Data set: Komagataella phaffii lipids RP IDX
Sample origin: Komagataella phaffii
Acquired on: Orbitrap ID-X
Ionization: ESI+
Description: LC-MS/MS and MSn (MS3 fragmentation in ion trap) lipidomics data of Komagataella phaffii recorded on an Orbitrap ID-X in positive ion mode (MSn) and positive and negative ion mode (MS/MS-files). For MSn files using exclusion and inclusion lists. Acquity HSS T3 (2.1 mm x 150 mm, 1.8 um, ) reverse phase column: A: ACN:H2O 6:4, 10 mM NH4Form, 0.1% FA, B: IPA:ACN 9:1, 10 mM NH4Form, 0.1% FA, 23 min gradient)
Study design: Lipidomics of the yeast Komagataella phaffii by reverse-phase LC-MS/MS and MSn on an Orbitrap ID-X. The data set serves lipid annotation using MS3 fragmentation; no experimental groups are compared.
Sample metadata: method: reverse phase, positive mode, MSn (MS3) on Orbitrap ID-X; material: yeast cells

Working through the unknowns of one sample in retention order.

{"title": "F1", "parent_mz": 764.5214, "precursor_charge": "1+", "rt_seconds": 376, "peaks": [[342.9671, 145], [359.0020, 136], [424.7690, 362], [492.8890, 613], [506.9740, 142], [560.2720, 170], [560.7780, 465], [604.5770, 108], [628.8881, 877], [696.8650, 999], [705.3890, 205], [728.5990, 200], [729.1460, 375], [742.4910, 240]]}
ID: Ion formula C43H75NO8P+; adduct and structure open. A better scan would help confirm this. Much of the strong signal is not assigned to this ion.

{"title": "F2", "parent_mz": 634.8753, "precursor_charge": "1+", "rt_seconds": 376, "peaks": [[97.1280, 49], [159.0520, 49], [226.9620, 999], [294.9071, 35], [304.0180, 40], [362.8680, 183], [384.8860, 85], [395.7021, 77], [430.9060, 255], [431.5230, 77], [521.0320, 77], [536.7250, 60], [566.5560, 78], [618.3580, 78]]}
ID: Reads as inorganic or metal-containing ion. (p = 0.65)

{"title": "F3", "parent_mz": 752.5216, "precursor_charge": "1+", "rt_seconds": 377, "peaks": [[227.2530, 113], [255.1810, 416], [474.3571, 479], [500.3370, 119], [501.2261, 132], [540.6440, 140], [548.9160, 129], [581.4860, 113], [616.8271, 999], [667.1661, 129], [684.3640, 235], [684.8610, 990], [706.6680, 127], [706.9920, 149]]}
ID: Ion formula probably C42H75NO8P+. This ion alone may not settle the call. Much of the strong signal is not assigned to this ion.

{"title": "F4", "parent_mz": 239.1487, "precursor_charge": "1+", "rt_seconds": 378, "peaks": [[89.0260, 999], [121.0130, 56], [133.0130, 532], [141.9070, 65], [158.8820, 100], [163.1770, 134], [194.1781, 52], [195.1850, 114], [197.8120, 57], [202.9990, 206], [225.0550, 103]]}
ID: Ion formula C10H23O6+; adduct and structure open. A better scan would help confirm this. Much of the strong signal is not assigned to this ion.

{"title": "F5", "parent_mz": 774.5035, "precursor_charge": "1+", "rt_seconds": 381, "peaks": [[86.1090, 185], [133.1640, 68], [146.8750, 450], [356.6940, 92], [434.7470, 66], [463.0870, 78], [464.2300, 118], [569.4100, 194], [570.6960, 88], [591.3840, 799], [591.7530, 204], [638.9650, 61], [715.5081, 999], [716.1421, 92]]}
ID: Ion formula probably C42H74NNaO8P+. A better scan would help confirm this.

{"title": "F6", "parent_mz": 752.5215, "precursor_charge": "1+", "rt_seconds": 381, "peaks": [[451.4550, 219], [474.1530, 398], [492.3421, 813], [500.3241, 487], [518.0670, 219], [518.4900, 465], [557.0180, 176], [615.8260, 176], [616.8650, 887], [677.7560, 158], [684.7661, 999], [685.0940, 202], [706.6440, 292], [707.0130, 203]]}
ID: Ion formula probably C42H75NO8P+. This ion alone may not settle the call. Much of the strong signal is not assigned to this ion.

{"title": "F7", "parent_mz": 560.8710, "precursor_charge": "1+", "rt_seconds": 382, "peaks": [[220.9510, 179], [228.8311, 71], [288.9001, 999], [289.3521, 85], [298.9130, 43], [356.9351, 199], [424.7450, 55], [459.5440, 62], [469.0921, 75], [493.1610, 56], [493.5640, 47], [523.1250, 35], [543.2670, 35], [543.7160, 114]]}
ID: Reads as inorganic or metal-containing ion. (p = 0.65)

{"title": "F8", "parent_mz": 774.5037, "precursor_charge": "1+", "rt_seconds": 385, "peaks": [[86.0830, 102], [146.9820, 562, "C2H5NaO4P+"], [192.0871, 71, "C7H14NO5+"], [221.1990, 89], [437.4910, 76], [569.4260, 157], [569.7440, 115], [591.3970, 999, "C29H61NaO8P+"], [591.7730, 315], [715.3901, 638], [715.8260, 252], [717.8390, 55], [730.6290, 59], [757.5270, 63]]}
ID: Likely the lipid PC 34:5 (C42H74NO8P, [M+Na]+). A better scan would help confirm this. (p = 0.74)

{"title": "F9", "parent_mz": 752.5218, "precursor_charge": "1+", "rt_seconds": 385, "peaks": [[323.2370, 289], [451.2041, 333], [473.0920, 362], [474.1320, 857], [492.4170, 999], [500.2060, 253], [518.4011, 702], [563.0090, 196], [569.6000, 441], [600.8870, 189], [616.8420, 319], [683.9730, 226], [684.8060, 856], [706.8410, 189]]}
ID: Ion formula C42H75NO8P+; adduct and structure open. A better scan would help confirm this. Much of the strong signal is not assigned to this ion.

{"title": "F10", "parent_mz": 774.5036, "precursor_charge": "1+", "rt_seconds": 388, "peaks": [[146.8930, 495], [305.1840, 110, "C13H31NaO4P+"], [341.0880, 82], [399.0891, 82], [429.2150, 81, "C23H35NaO4P+"], [502.6700, 171], [569.2810, 81], [591.4641, 793], [591.8400, 448], [592.2750, 82], [687.2050, 84], [715.4670, 999], [715.8120, 143], [757.9310, 187]]}
ID: Likely the lipid PC 34:5 (C42H74NO8P, [M+Na]+). A better scan would help confirm this. (p = 0.73)

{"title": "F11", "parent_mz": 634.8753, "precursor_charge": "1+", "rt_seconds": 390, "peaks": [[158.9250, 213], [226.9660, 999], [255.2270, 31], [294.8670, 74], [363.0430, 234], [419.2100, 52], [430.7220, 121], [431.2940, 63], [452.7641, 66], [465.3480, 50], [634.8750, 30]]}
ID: Reads as inorganic or metal-containing ion. (p = 0.65)

{"title": "F12", "parent_mz": 774.5035, "precursor_charge": "1+", "rt_seconds": 392, "peaks": [[146.9170, 236], [148.9580, 103], [184.0120, 82], [297.0770, 93], [421.2420, 96], [434.0830, 62], [538.1180, 88], [546.4810, 103], [570.0110, 127], [591.4930, 999, "C35H68NaO5+"], [609.0700, 97], [715.1821, 63], [715.4890, 452, "C40H71NNaO6P+•"], [757.9561, 118]]}
ID: Likely the lipid PC 34:5 (C42H74NO8P, [M+Na]+). A better scan would help confirm this. (p = 0.74)

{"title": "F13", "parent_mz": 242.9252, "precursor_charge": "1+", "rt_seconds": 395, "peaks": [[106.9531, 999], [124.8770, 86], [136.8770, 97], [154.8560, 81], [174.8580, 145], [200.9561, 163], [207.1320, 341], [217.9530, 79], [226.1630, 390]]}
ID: Reads as inorganic or metal-containing ion. (p = 0.65)

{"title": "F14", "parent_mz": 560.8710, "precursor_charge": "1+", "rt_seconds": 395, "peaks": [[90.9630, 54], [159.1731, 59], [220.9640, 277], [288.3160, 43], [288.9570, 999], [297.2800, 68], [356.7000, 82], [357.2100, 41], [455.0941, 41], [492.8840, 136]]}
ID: Reads as inorganic or metal-containing ion. (p = 0.65)

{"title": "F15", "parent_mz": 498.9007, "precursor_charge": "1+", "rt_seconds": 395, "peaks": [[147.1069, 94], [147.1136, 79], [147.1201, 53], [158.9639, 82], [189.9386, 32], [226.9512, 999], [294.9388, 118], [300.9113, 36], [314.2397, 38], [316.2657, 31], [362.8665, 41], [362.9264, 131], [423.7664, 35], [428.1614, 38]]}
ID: Reads as inorganic or metal-containing ion. (p = 0.80)

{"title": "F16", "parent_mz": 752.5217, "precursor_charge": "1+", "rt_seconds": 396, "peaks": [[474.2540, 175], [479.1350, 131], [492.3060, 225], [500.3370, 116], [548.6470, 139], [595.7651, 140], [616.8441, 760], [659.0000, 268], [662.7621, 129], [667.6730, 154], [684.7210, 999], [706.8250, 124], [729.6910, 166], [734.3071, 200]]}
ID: Ion formula C42H75NO8P+; adduct and structure open. A better scan would help confirm this. Much of the strong signal is not assigned to this ion.

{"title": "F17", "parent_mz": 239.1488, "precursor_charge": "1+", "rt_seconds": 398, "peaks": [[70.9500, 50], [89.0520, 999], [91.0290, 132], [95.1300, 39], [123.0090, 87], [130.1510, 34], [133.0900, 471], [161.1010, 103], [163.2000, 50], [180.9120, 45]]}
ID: Ion formula C10H23O6+; adduct and structure open. A better scan would help confirm this. Much of the strong signal is not assigned to this ion.

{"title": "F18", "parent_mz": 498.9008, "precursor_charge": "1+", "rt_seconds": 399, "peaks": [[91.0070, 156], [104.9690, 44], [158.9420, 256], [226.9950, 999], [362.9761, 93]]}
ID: Reads as inorganic or metal-containing ion. A better scan would help confirm this. (p = 0.73)

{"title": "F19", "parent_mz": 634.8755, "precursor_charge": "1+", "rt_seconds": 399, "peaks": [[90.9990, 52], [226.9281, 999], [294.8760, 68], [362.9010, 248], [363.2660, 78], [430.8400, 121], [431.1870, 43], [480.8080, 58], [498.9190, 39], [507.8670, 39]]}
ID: Reads as inorganic or metal-containing ion. (p = 0.65)

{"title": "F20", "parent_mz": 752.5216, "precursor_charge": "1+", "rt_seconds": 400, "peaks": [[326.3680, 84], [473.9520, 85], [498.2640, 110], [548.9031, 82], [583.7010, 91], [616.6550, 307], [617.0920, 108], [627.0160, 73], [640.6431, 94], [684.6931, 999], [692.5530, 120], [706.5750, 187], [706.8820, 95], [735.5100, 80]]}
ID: Ion formula C42H75NO8P+; adduct and structure open. A better scan would help confirm this. Much of the strong signal is not assigned to this ion.

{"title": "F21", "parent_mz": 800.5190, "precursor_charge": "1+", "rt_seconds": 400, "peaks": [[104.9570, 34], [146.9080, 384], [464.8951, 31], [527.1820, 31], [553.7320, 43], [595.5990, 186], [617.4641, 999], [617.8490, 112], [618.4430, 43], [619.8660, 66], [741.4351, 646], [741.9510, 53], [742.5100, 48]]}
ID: Ion formula probably C44H76NNaO8P+. This ion alone may not settle the call.

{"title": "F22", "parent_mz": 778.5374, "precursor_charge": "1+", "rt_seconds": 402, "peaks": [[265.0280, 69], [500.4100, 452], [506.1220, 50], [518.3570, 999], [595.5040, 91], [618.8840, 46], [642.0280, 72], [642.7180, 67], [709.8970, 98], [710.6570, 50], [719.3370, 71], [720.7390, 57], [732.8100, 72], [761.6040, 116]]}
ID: Ion formula probably C44H77NO8P+.

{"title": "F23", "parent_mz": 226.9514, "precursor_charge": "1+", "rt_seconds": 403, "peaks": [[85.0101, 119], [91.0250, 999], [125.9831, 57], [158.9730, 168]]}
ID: Likely salt cluster ion: C3H3O6Na4+. A better scan would help confirm this. (p = 0.95)

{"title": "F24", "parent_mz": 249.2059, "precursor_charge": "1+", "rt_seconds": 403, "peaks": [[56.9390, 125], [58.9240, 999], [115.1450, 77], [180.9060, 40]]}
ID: Ion formula C13H29O4+; adduct and structure open. A better scan would help confirm this. Much of the strong signal is not assigned to this ion.

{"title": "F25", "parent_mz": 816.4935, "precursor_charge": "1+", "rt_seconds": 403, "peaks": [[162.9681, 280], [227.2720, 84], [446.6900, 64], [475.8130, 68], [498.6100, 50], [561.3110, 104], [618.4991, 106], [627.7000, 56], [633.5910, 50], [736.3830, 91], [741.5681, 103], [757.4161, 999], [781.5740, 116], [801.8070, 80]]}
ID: Ion formula probably C44H76KNO8P+. This ion alone may not settle the call.

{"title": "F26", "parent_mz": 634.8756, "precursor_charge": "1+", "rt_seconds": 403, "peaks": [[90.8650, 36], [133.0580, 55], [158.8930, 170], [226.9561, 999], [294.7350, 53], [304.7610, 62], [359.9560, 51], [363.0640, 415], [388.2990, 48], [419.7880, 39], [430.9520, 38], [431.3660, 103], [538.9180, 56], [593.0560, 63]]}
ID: Reads as inorganic or metal-containing ion. (p = 0.65)

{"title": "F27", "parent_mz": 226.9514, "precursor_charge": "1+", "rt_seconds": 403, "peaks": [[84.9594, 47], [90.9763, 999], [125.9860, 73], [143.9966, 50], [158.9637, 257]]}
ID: Likely salt cluster ion: C3H3O6Na4+. (p = 0.97)

{"title": "F28", "parent_mz": 778.5393, "precursor_charge": "1+", "rt_seconds": 406, "peaks": [[500.3630, 821], [518.3160, 999, "C30H47O5P+•"], [519.4060, 112, "C35H53NO2+•"], [595.5190, 159, "C37H72O3P+"], [656.3121, 33]]}
ID: A weak lead: PC 36:6, C44H76NO8P, [M+H]+. A better scan would help confirm this. (p = 0.66)

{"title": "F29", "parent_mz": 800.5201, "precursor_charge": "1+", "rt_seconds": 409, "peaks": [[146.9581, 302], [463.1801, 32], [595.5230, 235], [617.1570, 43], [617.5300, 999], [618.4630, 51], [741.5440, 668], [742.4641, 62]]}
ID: Likely formula C44H76NO8P ([M+Na]+, ion C44H76NNaO8P+). Class: Glycerophospholipids. A better scan would help confirm this. (p = 0.88)
